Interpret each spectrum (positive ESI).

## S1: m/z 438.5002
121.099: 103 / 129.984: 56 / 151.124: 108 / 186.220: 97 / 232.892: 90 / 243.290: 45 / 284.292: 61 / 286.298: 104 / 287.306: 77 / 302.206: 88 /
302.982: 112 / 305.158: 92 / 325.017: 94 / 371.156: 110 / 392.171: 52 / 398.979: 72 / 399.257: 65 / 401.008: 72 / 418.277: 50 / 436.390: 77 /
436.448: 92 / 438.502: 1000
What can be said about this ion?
Ion formula probably C30H64N+. This scan alone may not settle the call. Elutes at 14.3 min.

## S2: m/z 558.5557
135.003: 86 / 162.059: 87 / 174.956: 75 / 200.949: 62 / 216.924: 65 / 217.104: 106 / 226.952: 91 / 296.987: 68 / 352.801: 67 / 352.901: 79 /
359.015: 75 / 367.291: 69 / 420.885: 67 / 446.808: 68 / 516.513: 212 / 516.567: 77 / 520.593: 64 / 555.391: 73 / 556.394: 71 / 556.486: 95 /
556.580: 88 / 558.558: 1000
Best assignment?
Ion formula probably C36H73NNaO+. This ion alone may not settle the call. Elutes at 14.2 min.

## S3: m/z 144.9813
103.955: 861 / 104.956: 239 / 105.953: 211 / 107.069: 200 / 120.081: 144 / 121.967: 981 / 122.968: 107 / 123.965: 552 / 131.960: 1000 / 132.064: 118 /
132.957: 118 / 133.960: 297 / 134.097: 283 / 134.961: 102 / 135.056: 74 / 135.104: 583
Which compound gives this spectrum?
Reads as inorganic or metal-containing ion. Elutes at 14.3 min.

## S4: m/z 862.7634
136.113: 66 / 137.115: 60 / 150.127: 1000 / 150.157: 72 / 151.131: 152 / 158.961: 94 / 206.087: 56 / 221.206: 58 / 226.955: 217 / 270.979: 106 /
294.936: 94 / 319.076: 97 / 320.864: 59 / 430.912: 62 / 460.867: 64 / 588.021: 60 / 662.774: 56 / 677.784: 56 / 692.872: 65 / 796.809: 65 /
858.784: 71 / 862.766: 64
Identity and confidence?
Small ions: 136.113 C9H14N+. No formula scored well. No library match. Elutes at 14.5 min.

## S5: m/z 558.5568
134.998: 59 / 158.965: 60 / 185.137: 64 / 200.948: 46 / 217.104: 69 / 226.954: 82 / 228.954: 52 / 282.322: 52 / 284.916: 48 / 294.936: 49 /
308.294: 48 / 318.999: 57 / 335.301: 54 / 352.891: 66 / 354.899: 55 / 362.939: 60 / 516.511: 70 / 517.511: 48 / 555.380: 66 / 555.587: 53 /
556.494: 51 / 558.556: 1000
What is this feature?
Ion formula probably C36H73NNaO+. This ion alone may not settle the call. Elutes at 14.2 min.

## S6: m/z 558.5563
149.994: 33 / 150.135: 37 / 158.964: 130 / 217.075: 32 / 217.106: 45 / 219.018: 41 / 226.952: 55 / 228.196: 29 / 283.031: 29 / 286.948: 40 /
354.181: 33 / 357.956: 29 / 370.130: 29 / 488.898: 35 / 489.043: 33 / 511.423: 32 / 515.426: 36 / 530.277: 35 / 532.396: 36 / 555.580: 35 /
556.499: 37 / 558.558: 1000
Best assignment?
Ion formula probably C36H73NNaO+. This ion alone may not settle the call. Elutes at 14.4 min.

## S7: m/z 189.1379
101.076: 53 / 106.904: 63 / 108.903: 52 / 113.988: 52 / 132.073: 61 / 134.098: 405 "C9H12N+" / 135.095: 70 / 138.091: 41 / 146.085: 64 / 148.112: 63 "C10H14N+" /
149.119: 587 / 150.120: 123 / 150.831: 47 / 158.103: 93 / 159.090: 77 "C10H11N2+" / 160.076: 58 / 160.108: 48 / 160.128: 82 / 174.106: 60 / 174.125: 55 /
187.126: 64 / 189.140: 1000 "precursor"
Identity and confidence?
Ion formula C12H17N2+; adduct and structure open. This scan alone may not settle the call. Elutes at 14.4 min.

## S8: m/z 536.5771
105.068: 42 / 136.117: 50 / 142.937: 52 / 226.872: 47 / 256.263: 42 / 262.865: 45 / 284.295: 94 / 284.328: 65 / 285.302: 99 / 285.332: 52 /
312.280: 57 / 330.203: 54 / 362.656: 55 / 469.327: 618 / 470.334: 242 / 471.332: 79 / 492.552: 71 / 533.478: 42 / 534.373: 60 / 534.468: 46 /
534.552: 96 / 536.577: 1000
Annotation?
Ion formula probably C36H74NO+. This scan alone may not settle the call. Elutes at 14.0 min.

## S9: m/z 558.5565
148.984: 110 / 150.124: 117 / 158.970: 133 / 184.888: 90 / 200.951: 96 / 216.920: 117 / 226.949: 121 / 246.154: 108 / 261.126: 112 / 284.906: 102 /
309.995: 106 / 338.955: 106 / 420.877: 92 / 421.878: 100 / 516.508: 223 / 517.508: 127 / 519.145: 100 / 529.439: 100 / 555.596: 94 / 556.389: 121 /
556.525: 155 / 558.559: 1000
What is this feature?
Ion formula probably C36H73NNaO+. This ion alone may not settle the call. Elutes at 14.1 min.

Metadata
Organism: Streptococcus pneumoniae
Mass spectrometer: maXis
Preparation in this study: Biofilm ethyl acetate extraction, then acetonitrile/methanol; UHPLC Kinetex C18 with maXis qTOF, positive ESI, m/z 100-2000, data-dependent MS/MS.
Material: biofilm extract
Title: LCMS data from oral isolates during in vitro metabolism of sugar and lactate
